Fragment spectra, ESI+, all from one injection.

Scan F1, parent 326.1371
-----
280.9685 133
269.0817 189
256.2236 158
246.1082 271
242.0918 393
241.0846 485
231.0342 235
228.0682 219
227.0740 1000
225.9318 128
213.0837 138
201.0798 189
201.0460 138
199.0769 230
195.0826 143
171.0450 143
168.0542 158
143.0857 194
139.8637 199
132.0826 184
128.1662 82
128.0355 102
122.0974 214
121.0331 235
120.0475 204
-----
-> [M+H]+ of C19H19NO4; a weak lead is Cc1coc2cc3oc(=O)c(CCC(=O)NC4CC4)c(C)c3cc12 or something close to it. tR 5.0 min.
Structure candidates for C19H19NO4 [M+H]+, most likely first: Cc1coc2cc3oc(=O)c(CCC(=O)NC4CC4)c(C)c3cc12: 0.18; Cc1oc2cc3oc(=O)c(CC(=O)NC4CC4)c(C)c3cc2c1C: 0.05; C=CCNC(=O)CCc1c(C)c2cc3c(C)coc3cc2oc1=O: 0.03; other: 0.74
Annotated peaks: m/z 122.0974 C8H12N+; m/z 128.0355 C5H6NO3+; m/z 132.0826 C9H10N+; m/z 143.0857 C11H11+; m/z 171.0450 C11H7O2+; m/z 195.0826 C14H11O+; m/z 199.0769 C13H11O2+; m/z 228.0682 C13H10NO3+ loss of C6H10O; m/z 241.0846 C15H13O3+ loss of C4H7NO; m/z 269.0817 C16H13O4+ loss of C3H7N

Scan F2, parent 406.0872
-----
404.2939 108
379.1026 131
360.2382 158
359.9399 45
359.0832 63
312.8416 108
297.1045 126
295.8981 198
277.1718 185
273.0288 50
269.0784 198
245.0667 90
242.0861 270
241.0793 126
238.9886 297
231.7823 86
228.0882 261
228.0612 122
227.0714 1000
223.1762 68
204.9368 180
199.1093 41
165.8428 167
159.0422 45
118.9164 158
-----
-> Tentative formulas, best first: C18H20N3O4S2+ (score 0.21, explains 57%). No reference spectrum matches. tR 5.2 min.

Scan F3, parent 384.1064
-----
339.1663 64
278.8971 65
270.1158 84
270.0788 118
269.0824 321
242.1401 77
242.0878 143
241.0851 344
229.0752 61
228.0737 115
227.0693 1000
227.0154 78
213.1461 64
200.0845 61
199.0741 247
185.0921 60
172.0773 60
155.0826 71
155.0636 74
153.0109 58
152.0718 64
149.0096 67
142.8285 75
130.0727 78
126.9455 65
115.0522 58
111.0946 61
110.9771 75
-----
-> Tentative composition C20H18NO7+. tR 5.2 min.
Structure candidates for C20H19NO8 [M+H-H2O]+, most likely first: Cc1coc2cc3oc(=O)c(CCC(=O)N(CC(=O)O)CC(=O)O)c(C)c3cc12: 0.18; other: 0.82
Annotated peaks: m/z 149.0096 C4H5O6+; m/z 152.0718 C8H10NO2+; m/z 172.0773 C11H10NO+; m/z 199.0741 C13H11O2+; m/z 227.0693 C14H11O3+; m/z 241.0851 C15H13O3+; m/z 269.0824 C16H13O4+; m/z 270.0788 C15H12NO4+; m/z 270.1158 C16H16NO3+

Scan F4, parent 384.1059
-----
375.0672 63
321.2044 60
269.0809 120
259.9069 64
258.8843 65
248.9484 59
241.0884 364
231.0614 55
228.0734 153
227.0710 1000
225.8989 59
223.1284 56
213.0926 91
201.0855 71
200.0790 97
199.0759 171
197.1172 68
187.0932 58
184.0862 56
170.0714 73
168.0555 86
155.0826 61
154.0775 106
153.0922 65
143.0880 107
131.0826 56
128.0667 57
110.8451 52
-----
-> Tentative composition C20H18NO7+. tR 5.2 min.
Annotated peaks: m/z 199.0759 C13H11O2+; m/z 213.0926 C14H13O2+; m/z 227.0710 C14H11O3+; m/z 241.0884 C15H13O3+; m/z 269.0809 C16H13O4+

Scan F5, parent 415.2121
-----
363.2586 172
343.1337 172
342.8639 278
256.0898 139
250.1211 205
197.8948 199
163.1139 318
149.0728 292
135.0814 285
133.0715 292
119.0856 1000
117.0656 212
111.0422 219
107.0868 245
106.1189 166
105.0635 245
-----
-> Tentative composition C24H31O6+. tR 5.3 min.

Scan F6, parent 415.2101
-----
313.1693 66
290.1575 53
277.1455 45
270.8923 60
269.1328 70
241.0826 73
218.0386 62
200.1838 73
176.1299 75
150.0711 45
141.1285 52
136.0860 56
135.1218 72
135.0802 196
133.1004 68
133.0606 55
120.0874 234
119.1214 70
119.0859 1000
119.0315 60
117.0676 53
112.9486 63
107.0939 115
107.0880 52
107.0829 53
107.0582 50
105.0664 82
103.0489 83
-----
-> C24H31O6+; most likely C24H30O6 as [M+H]+. No structure assigned. tR 5.4 min.
Structure candidates for C24H30O6 [M+H]+, most likely first: Dimethyldibenzylidene sorbitol, Cc1ccc(C2OC3COC(c4ccc(C)c(C)c4)OC3C(C(O)CO)O2)cc1C: 0.13; Austinoneol, C=C1C2(C)CC3=C(C)C4(C=CC(=O)OC4(C)C)CCC3(C)C1(C(=O)OC)C(=O)C2O: 0.04; other: 0.83
Annotated peaks: m/z 119.0859 C9H11+; m/z 133.1004 C10H13+; m/z 135.0802 C9H11O+; m/z 141.1285 C9H17O+; m/z 269.1328 C21H17+; m/z 277.1455 C16H21O4+

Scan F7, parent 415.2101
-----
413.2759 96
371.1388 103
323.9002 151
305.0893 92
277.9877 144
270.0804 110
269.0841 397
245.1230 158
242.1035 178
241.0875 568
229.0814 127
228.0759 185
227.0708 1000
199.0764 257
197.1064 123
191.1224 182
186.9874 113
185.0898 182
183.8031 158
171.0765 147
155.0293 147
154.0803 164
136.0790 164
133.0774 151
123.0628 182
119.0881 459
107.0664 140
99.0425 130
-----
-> Tentative composition C22H32NaO6+. A better scan would help confirm this. Much of the strong signal is not assigned to this ion. tR 5.4 min.

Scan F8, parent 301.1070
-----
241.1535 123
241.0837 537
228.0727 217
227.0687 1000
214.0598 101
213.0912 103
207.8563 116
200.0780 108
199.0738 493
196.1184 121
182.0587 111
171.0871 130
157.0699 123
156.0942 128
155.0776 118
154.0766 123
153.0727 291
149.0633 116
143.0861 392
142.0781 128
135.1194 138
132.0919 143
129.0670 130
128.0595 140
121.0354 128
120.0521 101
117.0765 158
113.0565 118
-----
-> C17H17O5+; most likely C17H16O5 as [M+H]+. No structure assigned. tR 5.4 min.
Annotated peaks: m/z 143.0861 C11H11+; m/z 199.0738 C13H11O2+; m/z 213.0912 C14H13O2+ loss of C3H4O3; m/z 227.0687 C14H11O3+ loss of C3H6O2; m/z 241.0837 C15H13O3+ loss of C2H4O2

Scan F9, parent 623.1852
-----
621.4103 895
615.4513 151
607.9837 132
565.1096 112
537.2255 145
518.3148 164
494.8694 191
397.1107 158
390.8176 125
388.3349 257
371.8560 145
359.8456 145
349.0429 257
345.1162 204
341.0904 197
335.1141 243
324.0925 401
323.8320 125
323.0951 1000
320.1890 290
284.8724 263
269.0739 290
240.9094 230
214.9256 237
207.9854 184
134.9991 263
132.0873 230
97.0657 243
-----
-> Tentative composition C34H32NaO10+. This ion alone may not settle the call. Much of the strong signal is not assigned to this ion. tR 5.4 min.

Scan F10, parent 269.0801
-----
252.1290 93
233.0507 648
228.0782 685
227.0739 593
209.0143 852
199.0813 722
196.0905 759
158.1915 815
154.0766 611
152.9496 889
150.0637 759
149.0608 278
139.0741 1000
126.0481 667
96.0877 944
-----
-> Tentative composition C16H13O4+. A better scan would help confirm this. Much of the strong signal is not assigned to this ion. tR 5.4 min.

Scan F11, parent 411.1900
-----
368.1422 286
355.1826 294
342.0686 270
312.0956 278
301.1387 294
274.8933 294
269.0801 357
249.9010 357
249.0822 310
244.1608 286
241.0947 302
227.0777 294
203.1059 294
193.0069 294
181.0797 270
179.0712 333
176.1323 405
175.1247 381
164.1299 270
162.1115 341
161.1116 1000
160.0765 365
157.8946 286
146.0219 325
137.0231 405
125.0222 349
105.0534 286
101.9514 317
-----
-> Composition C23H27N2O5+; not identified further. A better scan would help confirm this. tR 5.5 min.

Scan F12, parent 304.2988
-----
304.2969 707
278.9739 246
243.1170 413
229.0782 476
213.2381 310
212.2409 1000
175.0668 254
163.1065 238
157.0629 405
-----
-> Tentative composition C21H38N+. Much of the strong signal is not assigned to this ion. tR 5.6 min.

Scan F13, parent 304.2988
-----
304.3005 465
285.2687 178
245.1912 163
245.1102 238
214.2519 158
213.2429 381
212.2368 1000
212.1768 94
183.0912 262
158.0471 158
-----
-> Tentative composition C21H38N+. tR 5.6 min.

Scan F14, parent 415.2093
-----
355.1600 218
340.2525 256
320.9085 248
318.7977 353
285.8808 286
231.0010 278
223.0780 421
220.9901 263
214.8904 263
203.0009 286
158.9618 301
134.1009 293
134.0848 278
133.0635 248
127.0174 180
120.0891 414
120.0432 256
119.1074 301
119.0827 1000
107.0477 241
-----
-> Tentative composition C22H32NaO6+. A better scan would help confirm this. Much of the strong signal is not assigned to this ion. tR 5.6 min.

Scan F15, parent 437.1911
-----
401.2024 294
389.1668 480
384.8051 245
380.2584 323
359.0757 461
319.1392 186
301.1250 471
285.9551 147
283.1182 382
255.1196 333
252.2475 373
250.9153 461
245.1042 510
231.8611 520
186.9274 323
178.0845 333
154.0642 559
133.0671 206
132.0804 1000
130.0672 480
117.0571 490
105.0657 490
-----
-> Tentative composition C24H30NaO6+. This ion alone may not settle the call. Much of the strong signal is not assigned to this ion. tR 5.6 min.

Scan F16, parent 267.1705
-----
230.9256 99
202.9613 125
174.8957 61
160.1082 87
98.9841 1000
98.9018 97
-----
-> C12H28O4P+; most likely C12H27O4P as [M+H]+. No structure assigned. Likely class: Organic phosphoric acids and derivatives. tR 5.8 min.
Structure candidates for C12H27O4P [M+H]+, most likely first: Tributyl phosphate, CCCCOP(=O)(OCCCC)OCCCC: 0.19; Triisobutyl phosphate, CC(C)COP(=O)(OCC(C)C)OCC(C)C: 0.04; other: 0.77
Annotated peaks: m/z 98.9841 H4O4P+

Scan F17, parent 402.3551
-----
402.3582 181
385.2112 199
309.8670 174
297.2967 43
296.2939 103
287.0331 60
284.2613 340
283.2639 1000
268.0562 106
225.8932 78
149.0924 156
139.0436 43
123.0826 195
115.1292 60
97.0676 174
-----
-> Tentative composition C23H48NO4+. A better scan would help confirm this. tR 5.8 min.
Annotated peaks: m/z 123.0826 C8H11O+; m/z 283.2639 C18H35O2+; m/z 284.2613 C17H34NO2+; m/z 296.2939 C19H38NO+; m/z 402.3582 C23H48NO4+ (precursor)

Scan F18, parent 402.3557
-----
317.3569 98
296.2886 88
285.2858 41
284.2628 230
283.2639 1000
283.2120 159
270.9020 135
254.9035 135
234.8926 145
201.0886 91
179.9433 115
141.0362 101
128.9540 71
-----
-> Tentative composition C23H48NO4+. A better scan would help confirm this. Much of the strong signal is not assigned to this ion. tR 5.9 min.

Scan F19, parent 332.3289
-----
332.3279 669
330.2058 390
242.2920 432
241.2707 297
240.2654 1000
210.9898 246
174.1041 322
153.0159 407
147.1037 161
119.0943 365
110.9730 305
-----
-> Tentative composition C23H42N+. Much of the strong signal is not assigned to this ion. tR 6.0 min.

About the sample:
MS platform: maXis
Study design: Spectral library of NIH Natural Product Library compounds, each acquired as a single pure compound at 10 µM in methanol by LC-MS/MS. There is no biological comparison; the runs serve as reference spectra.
Method: Bruker maXis qTOF, positive ESI, C18 reversed phase LC-MS/MS
Run type: standard
Material: natural product library compound MLS000728598
Title: NIH Natural Products Library
Accession: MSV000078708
